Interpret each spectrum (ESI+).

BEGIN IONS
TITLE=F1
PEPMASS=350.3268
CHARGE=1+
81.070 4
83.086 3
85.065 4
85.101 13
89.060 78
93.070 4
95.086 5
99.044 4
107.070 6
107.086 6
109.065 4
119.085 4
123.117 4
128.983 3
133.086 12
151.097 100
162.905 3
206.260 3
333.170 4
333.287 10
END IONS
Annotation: Tentatively 2-[2-(2-tridecoxyethoxy)ethoxy]ethanol, CCCCCCCCCCCCCOCCOCCOCCO or a related isomer (C19H40O4, [M+NH4]+). Estimated probability 0.56. Retention time: 675 s.
Annotated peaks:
  151.097: C6H15O4+
  123.117: C9H15+
  107.086: C8H11+
  107.070: C4H11O3+
  95.086: C7H11+
  85.101: C6H13+
Candidates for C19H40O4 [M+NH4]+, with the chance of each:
  2-[2-(2-tridecoxyethoxy)ethoxy]ethanol, CCCCCCCCCCCCCOCCOCCOCCO, p=0.56
  other, p=0.44

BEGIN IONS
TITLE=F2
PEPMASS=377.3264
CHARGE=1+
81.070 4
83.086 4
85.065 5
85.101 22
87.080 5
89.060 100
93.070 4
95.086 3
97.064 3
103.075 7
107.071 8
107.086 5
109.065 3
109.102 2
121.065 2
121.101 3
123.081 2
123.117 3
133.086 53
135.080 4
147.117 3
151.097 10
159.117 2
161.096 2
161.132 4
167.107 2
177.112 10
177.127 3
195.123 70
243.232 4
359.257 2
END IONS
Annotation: Tentatively 2-[2-[2-(2-tridecoxyethoxy)ethoxy]ethoxy]ethanol, CCCCCCCCCCCCCOCCOCCOCCOCCO or a related isomer (C21H44O5, [M+H]+). Estimated probability 0.60. Retention time: 667 s.
Annotated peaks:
  195.123: C8H19O5+
  151.097: C6H15O4+
  107.086: C8H11+
  107.071: C4H11O3+
  103.075: C5H11O2+
  87.080: C5H11O+
  85.101: C6H13+
  85.065: C5H9O+
  83.086: C6H11+
Candidates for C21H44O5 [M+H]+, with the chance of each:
  2-[2-[2-(2-tridecoxyethoxy)ethoxy]ethoxy]ethanol, CCCCCCCCCCCCCOCCOCCOCCOCCO, p=0.60
  other, p=0.40

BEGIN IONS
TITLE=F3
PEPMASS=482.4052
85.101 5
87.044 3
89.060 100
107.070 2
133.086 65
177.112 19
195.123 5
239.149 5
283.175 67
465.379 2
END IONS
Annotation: Likely formula C25H52O7 ([M+NH4]+, ion C25H56NO7+). Estimated probability 0.88. Retention time: 667 s.
Annotated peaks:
  283.175: C12H27O7+
  239.149: C10H23O6+
  195.123: C8H19O5+
  85.101: C6H13+
Candidates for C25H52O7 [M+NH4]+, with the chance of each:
  CCCCCCCCCCCCCOCCOCCOCCOCCOCCOCCO, p=0.27
  CCCCCCCCCCCC(C)OCCOCCOCCOCCOCCOCCO (in silico), p=0.08
  other, p=0.65

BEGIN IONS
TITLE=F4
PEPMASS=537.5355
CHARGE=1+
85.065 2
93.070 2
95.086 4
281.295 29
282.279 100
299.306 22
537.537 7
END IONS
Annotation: [M+H]+ of C34H68N2O2; probably N-[2-(hexadecanoylamino)ethyl]hexadecanamide, CCCCCCCCCCCCCCCC(=O)NCCNC(=O)CCCCCCCCCCCCCCC or a near isomer. Estimated probability 0.71. Retention time: 672 s.
Annotated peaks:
  537.537: C34H69N2O2+ precursor
  299.306: C18H39N2O+
  282.279: C18H36NO+
  281.295: C18H37N2+
Candidates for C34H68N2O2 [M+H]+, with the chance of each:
  N-[2-(hexadecanoylamino)ethyl]hexadecanamide, CCCCCCCCCCCCCCCC(=O)NCCNC(=O)CCCCCCCCCCCCCCC, p=0.71
  2-hexyl-N-[2-(2-hexyldecanoylamino)ethyl]decanamide, CCCCCCCCC(CCCCCC)C(=O)NCCNC(=O)C(CCCCCC)CCCCCCCC, p=0.04
  other, p=0.25

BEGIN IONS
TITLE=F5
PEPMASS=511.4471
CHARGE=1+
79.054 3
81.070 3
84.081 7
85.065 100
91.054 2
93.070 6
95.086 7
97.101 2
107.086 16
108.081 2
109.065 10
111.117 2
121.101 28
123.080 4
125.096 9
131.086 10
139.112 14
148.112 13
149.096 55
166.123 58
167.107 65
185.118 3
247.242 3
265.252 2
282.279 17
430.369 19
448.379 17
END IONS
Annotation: Ion formula probably C30H59N2O4+. Estimated probability 0.65. Retention time: 685 s.
Annotated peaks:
  448.379: C28H50NO3+ loss of C2H9NO
  430.369: C28H48NO2+ loss of C2H11NO2
  282.279: C18H36NO+
  166.123: C10H16NO+
  148.112: C10H14N+
  139.112: C9H15O+
  131.086: C10H11+
  125.096: C8H13O+
  109.065: C7H9O+
  107.086: C8H11+
  95.086: C7H11+
  93.070: C7H9+
  85.065: C5H9O+
  84.081: C5H10N+

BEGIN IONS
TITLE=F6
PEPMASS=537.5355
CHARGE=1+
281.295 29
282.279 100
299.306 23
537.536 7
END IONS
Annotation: [M+H]+ of C34H68N2O2; probably N-[2-(hexadecanoylamino)ethyl]hexadecanamide, CCCCCCCCCCCCCCCC(=O)NCCNC(=O)CCCCCCCCCCCCCCC or a near isomer. Likely class: Fatty Acyls. Estimated probability 0.73. Retention time: 665 s.
Annotated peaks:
  537.536: C34H69N2O2+ precursor
  299.306: C18H39N2O+
  282.279: C18H36NO+
  281.295: C18H37N2+
Candidates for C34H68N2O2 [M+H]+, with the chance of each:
  N-[2-(hexadecanoylamino)ethyl]hexadecanamide, CCCCCCCCCCCCCCCC(=O)NCCNC(=O)CCCCCCCCCCCCCCC, p=0.73
  2-hexyl-N-[2-(2-hexyldecanoylamino)ethyl]decanamide, CCCCCCCCC(CCCCCC)C(=O)NCCNC(=O)C(CCCCCC)CCCCCCCC, p=0.04
  other, p=0.23

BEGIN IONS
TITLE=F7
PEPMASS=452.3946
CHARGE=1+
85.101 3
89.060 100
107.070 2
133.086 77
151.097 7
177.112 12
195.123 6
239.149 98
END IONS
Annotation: [M+NH4]+ of C24H50O6; probably CCCCCCCCCCCCCCOCCOCCOCCOCCOCCO or a near isomer. Estimated probability 0.75. Retention time: 681 s.
Annotated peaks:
  239.149: C10H23O6+
  195.123: C8H19O5+
  151.097: C6H15O4+
Candidates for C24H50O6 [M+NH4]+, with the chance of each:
  CCCCCCCCCCCCCCOCCOCCOCCOCCOCCO, p=0.75
  other, p=0.25

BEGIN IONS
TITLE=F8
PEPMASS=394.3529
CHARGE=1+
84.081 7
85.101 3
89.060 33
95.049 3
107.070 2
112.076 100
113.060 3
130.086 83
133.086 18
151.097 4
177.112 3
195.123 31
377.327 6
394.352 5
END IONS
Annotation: Ion formula probably C21H48NO5+. Estimated probability 0.76. Retention time: 674 s.
Annotated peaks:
  394.352: C21H48NO5+ precursor
  377.327: C21H45O5+ loss of NH3
  195.123: C8H19O5+

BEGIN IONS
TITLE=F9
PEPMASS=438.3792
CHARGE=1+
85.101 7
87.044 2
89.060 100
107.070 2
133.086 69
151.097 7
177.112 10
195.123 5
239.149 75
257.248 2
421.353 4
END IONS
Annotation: Likely formula C23H48O6 ([M+NH4]+, ion C23H52NO6+). Estimated probability 0.89. Retention time: 668 s.
Annotated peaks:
  239.149: C10H23O6+
  195.123: C8H19O5+
  151.097: C6H15O4+
  85.101: C6H13+
Candidates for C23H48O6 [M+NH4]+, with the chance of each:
  2-[2-[2-[2-(2-tridecoxyethoxy)ethoxy]ethoxy]ethoxy]ethanol, CCCCCCCCCCCCCOCCOCCOCCOCCOCCO, p=0.20
  CCCCCCCCCCCC(C)OCCOCCOCCOCCOCCO (in silico), p=0.11
  other, p=0.69

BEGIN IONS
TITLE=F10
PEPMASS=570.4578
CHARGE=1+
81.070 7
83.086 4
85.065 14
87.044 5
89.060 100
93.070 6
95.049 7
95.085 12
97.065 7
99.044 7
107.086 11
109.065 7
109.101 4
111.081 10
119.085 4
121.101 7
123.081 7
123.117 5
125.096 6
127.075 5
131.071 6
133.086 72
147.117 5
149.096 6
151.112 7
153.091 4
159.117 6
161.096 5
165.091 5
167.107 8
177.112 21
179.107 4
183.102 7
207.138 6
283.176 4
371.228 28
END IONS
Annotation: Likely formula C29H60O9 ([M+NH4]+, ion C29H64NO9+). This scan alone may not settle the call. Estimated probability 0.92. Retention time: 672 s.
Annotated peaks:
  371.228: C16H35O9+
  283.176: C12H27O7+
  207.138: C13H19O2+
  183.102: C10H15O3+
  179.107: C11H15O2+
  177.112: C8H17O4+
  161.096: C11H13O+
  159.117: C12H15+
  153.091: C9H13O2+
  151.112: C10H15O+
  147.117: C11H15+
  131.071: C6H11O3+
  127.075: C7H11O2+
  125.096: C8H13O+
  123.117: C9H15+
  119.085: C9H11+
  111.081: C7H11O+
  109.101: C8H13+
  109.065: C7H9O+
  107.086: C8H11+
  99.044: C5H7O2+
  97.065: C6H9O+
  95.085: C7H11+
  95.049: C6H7O+
  93.070: C7H9+
  89.060: C4H9O2+
  87.044: C4H7O2+
  85.065: C5H9O+
  83.086: C6H11+
  81.070: C6H9+

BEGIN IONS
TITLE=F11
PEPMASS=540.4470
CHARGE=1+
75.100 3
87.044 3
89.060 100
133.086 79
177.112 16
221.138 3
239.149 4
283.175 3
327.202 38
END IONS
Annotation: Tentatively CCCCCCCCCCCCCCOCCOCCOCCOCCOCCOCCOCCO or a related isomer (C28H58O8, [M+NH4]+). Estimated probability 0.60. Retention time: 679 s.
Annotated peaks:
  327.202: C14H31O8+
Candidates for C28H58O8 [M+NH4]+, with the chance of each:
  CCCCCCCCCCCCCCOCCOCCOCCOCCOCCOCCOCCO, p=0.60
  other, p=0.40

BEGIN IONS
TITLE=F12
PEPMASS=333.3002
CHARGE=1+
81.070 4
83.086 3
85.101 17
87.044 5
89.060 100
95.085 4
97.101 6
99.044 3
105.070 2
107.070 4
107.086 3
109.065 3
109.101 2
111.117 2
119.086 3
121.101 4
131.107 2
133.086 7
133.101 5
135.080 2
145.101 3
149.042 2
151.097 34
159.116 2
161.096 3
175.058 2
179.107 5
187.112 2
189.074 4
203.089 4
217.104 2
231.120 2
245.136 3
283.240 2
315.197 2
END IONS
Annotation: Tentatively 2-[2-(2-tridecoxyethoxy)ethoxy]ethanol, CCCCCCCCCCCCCOCCOCCOCCO or a related isomer (C19H40O4, [M+H]+). Estimated probability 0.51. Retention time: 670 s.
Annotated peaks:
  151.097: C6H15O4+
  107.070: C4H11O3+
  97.101: C7H13+
  95.085: C7H11+
  87.044: C4H7O2+
  85.101: C6H13+
  81.070: C6H9+
Candidates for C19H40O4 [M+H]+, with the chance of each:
  2-[2-(2-tridecoxyethoxy)ethoxy]ethanol, CCCCCCCCCCCCCOCCOCCOCCO, p=0.18
  other, p=0.82

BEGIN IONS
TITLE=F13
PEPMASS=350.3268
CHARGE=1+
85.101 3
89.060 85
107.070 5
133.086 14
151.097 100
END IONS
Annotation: Tentatively 2-[2-(2-tridecoxyethoxy)ethoxy]ethanol, CCCCCCCCCCCCCOCCOCCOCCO or a related isomer (C19H40O4, [M+NH4]+). Estimated probability 0.50. Retention time: 669 s.
Annotated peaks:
  151.097: C6H15O4+
  107.070: C4H11O3+
Candidates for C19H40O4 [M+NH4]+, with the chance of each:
  2-[2-(2-tridecoxyethoxy)ethoxy]ethanol, CCCCCCCCCCCCCOCCOCCOCCO, p=0.50
  2-[2-(2-tridecan-2-yloxyethoxy)ethoxy]ethanol, CCCCCCCCCCCC(C)OCCOCCOCCO, p=0.09
  other, p=0.41

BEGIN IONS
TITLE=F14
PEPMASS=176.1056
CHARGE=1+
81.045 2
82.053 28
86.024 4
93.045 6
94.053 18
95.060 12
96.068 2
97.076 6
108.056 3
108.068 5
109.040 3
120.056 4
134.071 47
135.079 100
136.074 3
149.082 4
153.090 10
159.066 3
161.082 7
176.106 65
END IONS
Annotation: Small ions: 161.082 C8H9N4+, 134.071 C7H8N3+. No confident formula. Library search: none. Retention time: 681 s.

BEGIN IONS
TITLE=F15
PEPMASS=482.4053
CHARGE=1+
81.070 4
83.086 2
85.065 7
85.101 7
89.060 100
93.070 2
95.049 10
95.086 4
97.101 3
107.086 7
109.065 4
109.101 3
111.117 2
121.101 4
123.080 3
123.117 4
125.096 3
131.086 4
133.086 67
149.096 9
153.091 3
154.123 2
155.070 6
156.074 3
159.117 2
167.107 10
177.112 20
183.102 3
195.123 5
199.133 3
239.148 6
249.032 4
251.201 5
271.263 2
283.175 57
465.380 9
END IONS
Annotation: Likely formula C25H52O7 ([M+NH4]+, ion C25H56NO7+). Estimated probability 0.81. Retention time: 673 s.
Annotated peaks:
  465.380: C25H53O7+ loss of NH3
  283.175: C12H27O7+
  251.201: C16H27O2+
  195.123: C8H19O5+
  155.070: C8H11O3+
  107.086: C8H11+
  95.086: C7H11+
  95.049: C6H7O+
  85.101: C6H13+
  85.065: C5H9O+
Candidates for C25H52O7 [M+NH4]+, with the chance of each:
  CCCCCCCCCCCCCOCCOCCOCCOCCOCCOCCO, p=0.13
  CCCCCCCCCCCC(C)OCCOCCOCCOCCOCCOCCO (in silico), p=0.07
  other, p=0.80

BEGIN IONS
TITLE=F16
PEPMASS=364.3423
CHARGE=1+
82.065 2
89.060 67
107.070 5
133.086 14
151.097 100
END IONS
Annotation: Tentatively 2-[2-(2-tetradecoxyethoxy)ethoxy]ethanol, CCCCCCCCCCCCCCOCCOCCOCCO or a related isomer (C20H42O4, [M+NH4]+). Likely class: Organooxygen compounds. Estimated probability 0.60. Retention time: 682 s.
Annotated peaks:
  151.097: C6H15O4+
  107.070: C4H11O3+
Candidates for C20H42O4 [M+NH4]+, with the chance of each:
  2-[2-(2-tetradecoxyethoxy)ethoxy]ethanol, CCCCCCCCCCCCCCOCCOCCOCCO, p=0.60
  other, p=0.40

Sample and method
Source given for the study: environmental samples
Acquired on: Q Exactive
Study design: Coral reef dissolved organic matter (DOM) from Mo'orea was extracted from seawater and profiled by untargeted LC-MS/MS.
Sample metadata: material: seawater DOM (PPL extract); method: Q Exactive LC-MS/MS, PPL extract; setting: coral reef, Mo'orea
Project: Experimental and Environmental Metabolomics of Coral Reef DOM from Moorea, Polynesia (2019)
